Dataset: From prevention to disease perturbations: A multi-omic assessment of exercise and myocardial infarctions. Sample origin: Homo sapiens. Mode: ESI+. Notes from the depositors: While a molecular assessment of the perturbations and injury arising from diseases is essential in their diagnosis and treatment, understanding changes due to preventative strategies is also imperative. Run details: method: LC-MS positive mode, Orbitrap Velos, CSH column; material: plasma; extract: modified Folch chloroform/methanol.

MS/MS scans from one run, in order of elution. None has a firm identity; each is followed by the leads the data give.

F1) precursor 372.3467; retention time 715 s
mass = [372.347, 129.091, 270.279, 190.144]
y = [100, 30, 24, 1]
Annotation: Ion formula probably C22H46NO3+. A better scan would help confirm this. (p = 0.79).
Peaks:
- 129.091 = C7H13O2+
- 270.279 = C17H36NO+
- 372.347 = C22H46NO3+ (precursor)

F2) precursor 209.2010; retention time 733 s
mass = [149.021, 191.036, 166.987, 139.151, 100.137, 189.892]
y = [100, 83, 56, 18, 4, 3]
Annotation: Likely siloxane background ion. A better scan would help confirm this. (p = 0.93)

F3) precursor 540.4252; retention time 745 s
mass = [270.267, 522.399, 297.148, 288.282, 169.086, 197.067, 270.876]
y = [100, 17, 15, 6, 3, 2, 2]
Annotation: The ion is C31H58NO6+. A better scan would help confirm this.

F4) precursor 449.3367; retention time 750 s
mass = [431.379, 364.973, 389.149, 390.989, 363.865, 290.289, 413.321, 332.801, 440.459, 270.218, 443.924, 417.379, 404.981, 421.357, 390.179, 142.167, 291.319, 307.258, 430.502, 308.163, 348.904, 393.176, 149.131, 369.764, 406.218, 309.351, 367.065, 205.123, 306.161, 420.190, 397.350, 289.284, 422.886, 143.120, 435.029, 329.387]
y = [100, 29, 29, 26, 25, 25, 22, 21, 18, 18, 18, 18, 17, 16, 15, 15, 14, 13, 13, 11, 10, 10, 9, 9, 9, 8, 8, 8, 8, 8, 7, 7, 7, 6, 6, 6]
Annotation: Ion formula probably C26H45N2O4+. A better scan would help confirm this. Some main peaks are unassigned, so the spectrum may be mixed.

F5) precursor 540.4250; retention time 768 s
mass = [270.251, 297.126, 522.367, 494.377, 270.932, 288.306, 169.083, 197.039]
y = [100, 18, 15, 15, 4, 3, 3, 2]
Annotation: Ion formula probably C31H58NO6+. A better scan would help confirm this.

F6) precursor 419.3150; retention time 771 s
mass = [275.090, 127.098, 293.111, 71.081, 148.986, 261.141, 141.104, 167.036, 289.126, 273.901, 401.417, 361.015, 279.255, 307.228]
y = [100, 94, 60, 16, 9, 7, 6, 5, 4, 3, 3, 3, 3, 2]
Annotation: Ion formula probably C26H43O4+. A better scan would help confirm this. Some main peaks are unassigned, so the spectrum may be mixed.

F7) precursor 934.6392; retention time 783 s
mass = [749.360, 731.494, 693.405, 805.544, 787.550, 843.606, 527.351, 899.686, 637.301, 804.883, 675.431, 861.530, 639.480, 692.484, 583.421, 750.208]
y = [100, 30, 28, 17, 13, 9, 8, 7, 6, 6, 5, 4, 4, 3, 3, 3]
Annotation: Ion formula probably C56H88NO10+. A better scan would help confirm this. Some main peaks are unassigned, so the spectrum may be mixed.

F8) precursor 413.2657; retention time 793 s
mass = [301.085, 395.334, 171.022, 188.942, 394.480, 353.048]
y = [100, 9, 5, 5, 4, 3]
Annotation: Ion formula probably C24H38NaO4+. A better scan would help confirm this.

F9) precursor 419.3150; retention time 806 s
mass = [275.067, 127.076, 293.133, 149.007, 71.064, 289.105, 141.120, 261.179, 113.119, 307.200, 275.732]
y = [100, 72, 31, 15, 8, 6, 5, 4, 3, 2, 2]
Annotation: The ion is C26H43O4+. A better scan would help confirm this. Some main peaks are unassigned, so the spectrum may be mixed.

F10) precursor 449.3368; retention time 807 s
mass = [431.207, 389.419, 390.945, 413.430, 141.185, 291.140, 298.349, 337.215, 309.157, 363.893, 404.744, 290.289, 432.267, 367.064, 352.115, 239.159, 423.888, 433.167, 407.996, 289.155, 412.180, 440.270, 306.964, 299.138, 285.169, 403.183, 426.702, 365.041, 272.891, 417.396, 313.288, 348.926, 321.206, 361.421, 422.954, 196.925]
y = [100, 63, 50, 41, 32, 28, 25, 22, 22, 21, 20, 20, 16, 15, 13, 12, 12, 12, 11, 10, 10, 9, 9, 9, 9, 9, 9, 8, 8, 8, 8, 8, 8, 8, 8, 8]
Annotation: Ion formula probably C26H45N2O4+. A better scan would help confirm this. Some main peaks are unassigned, so the spectrum may be mixed.

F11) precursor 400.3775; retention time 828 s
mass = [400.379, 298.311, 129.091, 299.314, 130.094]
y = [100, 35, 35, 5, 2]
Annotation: Ion formula probably C24H50NO3+. (p = 0.69).
Peaks:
- 129.091 = C7H13O2+
- 298.311 = C19H40NO+
- 400.379 = C24H50NO3+ (precursor)

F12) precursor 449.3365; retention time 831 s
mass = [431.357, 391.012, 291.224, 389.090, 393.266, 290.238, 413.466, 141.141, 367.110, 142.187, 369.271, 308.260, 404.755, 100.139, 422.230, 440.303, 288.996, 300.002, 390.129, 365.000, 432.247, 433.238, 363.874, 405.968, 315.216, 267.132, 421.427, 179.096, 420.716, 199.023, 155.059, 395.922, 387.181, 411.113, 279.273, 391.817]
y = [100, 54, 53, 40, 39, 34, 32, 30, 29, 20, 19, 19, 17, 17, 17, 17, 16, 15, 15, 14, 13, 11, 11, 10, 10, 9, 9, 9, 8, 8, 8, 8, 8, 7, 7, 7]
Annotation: Ion formula probably C26H45N2O4+. A better scan would help confirm this. Some main peaks are unassigned, so the spectrum may be mixed.

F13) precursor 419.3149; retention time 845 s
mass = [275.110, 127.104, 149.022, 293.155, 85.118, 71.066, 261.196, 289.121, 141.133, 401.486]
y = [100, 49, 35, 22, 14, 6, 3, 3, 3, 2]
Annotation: Ion formula probably C26H43O4+. A better scan would help confirm this. Some main peaks are unassigned, so the spectrum may be mixed.

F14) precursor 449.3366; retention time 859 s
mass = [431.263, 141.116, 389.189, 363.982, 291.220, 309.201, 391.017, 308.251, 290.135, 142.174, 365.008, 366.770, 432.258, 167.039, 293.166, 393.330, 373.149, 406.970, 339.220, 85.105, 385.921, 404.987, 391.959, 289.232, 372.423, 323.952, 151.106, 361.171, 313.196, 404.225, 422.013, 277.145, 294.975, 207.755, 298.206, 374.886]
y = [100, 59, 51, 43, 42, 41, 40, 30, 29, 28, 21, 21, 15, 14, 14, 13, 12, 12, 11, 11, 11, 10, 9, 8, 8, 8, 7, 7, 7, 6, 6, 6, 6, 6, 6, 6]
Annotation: Ion formula probably C26H45N2O4+. A better scan would help confirm this. Some main peaks are unassigned, so the spectrum may be mixed.

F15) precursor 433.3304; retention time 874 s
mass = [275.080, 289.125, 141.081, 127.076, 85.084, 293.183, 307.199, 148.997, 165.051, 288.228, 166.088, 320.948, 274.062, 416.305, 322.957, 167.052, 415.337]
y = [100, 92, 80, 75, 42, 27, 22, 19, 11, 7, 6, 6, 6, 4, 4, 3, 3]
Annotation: Ion formula probably C27H45O4+. A better scan would help confirm this. Some main peaks are unassigned, so the spectrum may be mixed.
